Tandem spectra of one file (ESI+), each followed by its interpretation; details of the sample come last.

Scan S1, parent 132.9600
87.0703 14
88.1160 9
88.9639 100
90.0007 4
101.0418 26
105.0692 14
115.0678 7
Reads as inorganic or metal-containing ion. This scan alone may not settle the call. RT = 477 s

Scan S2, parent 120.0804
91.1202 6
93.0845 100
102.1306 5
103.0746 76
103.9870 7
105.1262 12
The ion is C8H10N+. This scan alone may not settle the call. Some main peaks are unassigned, so the spectrum may be mixed. RT = 476 s

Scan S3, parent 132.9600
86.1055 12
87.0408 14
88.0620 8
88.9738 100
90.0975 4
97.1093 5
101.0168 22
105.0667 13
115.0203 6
Reads as inorganic or metal-containing ion. This scan alone may not settle the call. RT = 476 s

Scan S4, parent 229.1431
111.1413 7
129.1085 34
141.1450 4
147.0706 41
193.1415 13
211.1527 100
The ion is C12H21O4+. This scan alone may not settle the call. Some main peaks are unassigned, so the spectrum may be mixed. RT = 474 s

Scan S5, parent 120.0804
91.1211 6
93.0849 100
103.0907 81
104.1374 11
Ion formula probably C8H10N+. This scan alone may not settle the call. Some main peaks are unassigned, so the spectrum may be mixed. RT = 477 s

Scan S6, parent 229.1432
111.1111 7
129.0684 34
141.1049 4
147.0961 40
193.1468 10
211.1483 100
Ion formula probably C12H21O4+. This scan alone may not settle the call. Some main peaks are unassigned, so the spectrum may be mixed. RT = 473 s

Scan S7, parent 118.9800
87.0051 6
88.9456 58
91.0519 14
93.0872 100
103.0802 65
Reads as inorganic or metal-containing ion. This scan alone may not settle the call. RT = 473 s

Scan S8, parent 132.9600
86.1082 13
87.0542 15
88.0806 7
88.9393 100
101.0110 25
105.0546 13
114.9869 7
Reads as inorganic or metal-containing ion. This scan alone may not settle the call. RT = 472 s

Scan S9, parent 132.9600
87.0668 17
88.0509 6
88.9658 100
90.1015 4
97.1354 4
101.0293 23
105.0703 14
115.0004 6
Reads as inorganic or metal-containing ion. This scan alone may not settle the call. RT = 473 s

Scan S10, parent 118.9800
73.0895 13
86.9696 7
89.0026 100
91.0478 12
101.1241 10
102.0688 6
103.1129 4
Reads as inorganic or metal-containing ion. This scan alone may not settle the call. RT = 471 s

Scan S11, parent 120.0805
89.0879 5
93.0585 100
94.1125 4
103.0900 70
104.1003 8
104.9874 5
Ion formula probably C8H10N+. This scan alone may not settle the call. RT = 480 s

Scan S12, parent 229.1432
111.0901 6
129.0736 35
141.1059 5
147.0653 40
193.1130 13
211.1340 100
Ion C12H21O4+, likely [M+H]+ of C12H20O4; structure open. RT = 470 s.
Fragment ions: 211.1340 = C12H19O3+ (H2O lost); 147.0653 = C6H11O4+ (C6H10 lost)

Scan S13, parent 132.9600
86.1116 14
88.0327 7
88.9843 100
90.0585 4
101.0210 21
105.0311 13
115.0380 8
Reads as inorganic or metal-containing ion. This scan alone may not settle the call. RT = 474 s

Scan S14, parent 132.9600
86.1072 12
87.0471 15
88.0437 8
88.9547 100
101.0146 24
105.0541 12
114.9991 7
Reads as inorganic or metal-containing ion. This scan alone may not settle the call. RT = 470 s

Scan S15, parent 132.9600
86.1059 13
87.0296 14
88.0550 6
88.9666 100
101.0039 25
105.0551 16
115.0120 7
Reads as inorganic or metal-containing ion. This scan alone may not settle the call. RT = 478 s

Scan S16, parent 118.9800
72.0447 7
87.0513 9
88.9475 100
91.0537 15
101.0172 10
Reads as inorganic or metal-containing ion. This scan alone may not settle the call. RT = 470 s

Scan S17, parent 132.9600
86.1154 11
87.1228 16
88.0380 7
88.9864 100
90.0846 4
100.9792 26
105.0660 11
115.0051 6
Reads as inorganic or metal-containing ion. This scan alone may not settle the call. RT = 471 s

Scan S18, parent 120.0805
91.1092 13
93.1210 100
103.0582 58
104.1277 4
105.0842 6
The ion is C8H10N+. This scan alone may not settle the call. Some main peaks are unassigned, so the spectrum may be mixed. RT = 479 s

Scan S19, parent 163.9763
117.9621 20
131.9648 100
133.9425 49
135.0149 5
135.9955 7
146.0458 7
Reads as inorganic or metal-containing ion. This scan alone may not settle the call. RT = 469 s

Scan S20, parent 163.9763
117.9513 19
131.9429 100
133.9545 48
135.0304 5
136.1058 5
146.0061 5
Reads as inorganic or metal-containing ion. This scan alone may not settle the call. RT = 470 s

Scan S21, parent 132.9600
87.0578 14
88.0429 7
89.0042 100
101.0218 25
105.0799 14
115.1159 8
Reads as inorganic or metal-containing ion. This scan alone may not settle the call. RT = 479 s

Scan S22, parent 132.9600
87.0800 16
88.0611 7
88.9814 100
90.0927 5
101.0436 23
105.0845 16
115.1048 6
Reads as inorganic or metal-containing ion. This scan alone may not settle the call. RT = 475 s

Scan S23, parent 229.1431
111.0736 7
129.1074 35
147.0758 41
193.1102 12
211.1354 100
Ion C12H21O4+, likely [M+H]+ of C12H20O4; structure open. RT = 471 s

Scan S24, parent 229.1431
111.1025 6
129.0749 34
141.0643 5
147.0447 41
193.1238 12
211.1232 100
The ion is C12H21O4+. This scan alone may not settle the call. Some main peaks are unassigned, so the spectrum may be mixed. RT = 472 s

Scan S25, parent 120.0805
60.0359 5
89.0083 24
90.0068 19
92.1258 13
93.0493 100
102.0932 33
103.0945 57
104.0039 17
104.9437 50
Ion formula probably C8H10N+. This scan alone may not settle the call. Some main peaks are unassigned, so the spectrum may be mixed. RT = 472 s

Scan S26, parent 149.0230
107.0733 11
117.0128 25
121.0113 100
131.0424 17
Ion formula probably C8H5O3+. This scan alone may not settle the call. Some main peaks are unassigned, so the spectrum may be mixed. RT = 469 s

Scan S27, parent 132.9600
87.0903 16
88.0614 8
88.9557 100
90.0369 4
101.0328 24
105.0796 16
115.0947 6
Reads as inorganic or metal-containing ion. This scan alone may not settle the call. RT = 480 s

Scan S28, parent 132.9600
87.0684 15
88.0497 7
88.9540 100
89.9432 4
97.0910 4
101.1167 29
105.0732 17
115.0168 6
Reads as inorganic or metal-containing ion. This scan alone may not settle the call. RT = 481 s

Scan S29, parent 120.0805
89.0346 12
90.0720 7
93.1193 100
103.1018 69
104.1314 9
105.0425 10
Ion formula probably C8H10N+. This scan alone may not settle the call. Some main peaks are unassigned, so the spectrum may be mixed. RT = 474 s

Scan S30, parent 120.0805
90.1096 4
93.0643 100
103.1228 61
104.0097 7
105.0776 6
Ion formula probably C8H10N+. This scan alone may not settle the call. Some main peaks are unassigned, so the spectrum may be mixed. RT = 478 s

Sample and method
Organism or sample type: Homo sapiens
MS platform: LTQ Orbitrap Velos (Thermo Scientific)
Sample metadata: material: maternal plasma
Study: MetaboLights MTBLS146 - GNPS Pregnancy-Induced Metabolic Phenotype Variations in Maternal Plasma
